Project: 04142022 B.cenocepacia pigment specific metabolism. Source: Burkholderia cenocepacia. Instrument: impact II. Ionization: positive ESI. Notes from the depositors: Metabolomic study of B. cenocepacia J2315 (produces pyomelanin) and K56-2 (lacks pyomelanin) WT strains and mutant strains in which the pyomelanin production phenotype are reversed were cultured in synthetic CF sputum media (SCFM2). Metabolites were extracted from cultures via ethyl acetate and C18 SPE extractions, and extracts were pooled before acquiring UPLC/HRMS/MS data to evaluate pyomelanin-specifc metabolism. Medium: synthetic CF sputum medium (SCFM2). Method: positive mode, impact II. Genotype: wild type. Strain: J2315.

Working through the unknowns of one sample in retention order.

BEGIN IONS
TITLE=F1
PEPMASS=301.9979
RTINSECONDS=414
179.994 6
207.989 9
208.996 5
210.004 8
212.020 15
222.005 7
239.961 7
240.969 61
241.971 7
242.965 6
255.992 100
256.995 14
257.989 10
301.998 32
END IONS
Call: Likely metal adduct ion.

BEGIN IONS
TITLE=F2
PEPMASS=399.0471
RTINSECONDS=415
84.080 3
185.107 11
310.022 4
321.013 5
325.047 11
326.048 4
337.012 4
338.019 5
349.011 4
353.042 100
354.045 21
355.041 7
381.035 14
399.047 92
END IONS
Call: Losses from the precursor: H2O to 381.035, CH2O2 to 353.042, C2H2O3 to 325.047. No formula scored well. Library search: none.

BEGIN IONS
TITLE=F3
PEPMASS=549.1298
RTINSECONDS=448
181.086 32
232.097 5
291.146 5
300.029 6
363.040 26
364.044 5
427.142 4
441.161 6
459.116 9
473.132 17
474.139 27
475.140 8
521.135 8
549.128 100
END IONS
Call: Losses from the precursor: CO to 521.135. No formula scored well. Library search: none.

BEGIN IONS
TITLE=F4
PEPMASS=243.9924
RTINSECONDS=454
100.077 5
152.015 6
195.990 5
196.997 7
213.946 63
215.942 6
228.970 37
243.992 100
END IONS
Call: Tentative formulas, best first: C10H8Cl2NO2+, score 0.55. The first would be C10H7Cl2NO2 as [M+H]+. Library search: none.

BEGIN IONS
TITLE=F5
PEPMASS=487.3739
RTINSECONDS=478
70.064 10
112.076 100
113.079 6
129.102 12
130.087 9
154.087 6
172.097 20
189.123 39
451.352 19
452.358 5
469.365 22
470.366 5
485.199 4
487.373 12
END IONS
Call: Ion C26H51N2O6+, likely [M+H]+ of C26H50N2O6; structure open.
Fragment ions: m/z 70.064 C4H8N+ | m/z 112.076 C6H10NO+ | m/z 129.102 C6H13N2O+ | m/z 130.087 C6H12NO2+ | m/z 172.097 C8H14NO3+ | m/z 189.123 C8H17N2O3+ | m/z 451.352 C26H47N2O4+ (loss of 2 H2O) | m/z 469.365 C26H49N2O5+ (loss of H2O) | m/z 487.373 C26H51N2O6+ (precursor)

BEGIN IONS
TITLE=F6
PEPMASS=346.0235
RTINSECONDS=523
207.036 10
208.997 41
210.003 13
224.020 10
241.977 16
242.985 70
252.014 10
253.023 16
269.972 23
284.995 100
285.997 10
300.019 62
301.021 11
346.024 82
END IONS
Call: Likely metal adduct ion.

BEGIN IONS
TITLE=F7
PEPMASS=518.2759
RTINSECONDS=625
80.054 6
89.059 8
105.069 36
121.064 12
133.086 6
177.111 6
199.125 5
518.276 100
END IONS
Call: Low-mass fragments fit 105.069 C8H9+, 89.059 C4H9O2+. No formula scored well. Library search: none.

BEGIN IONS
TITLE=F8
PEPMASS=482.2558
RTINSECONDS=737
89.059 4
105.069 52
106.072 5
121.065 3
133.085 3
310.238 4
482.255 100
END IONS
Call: Low-mass fragments fit 105.069 C8H9+, 89.059 C4H9O2+. No formula scored well. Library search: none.
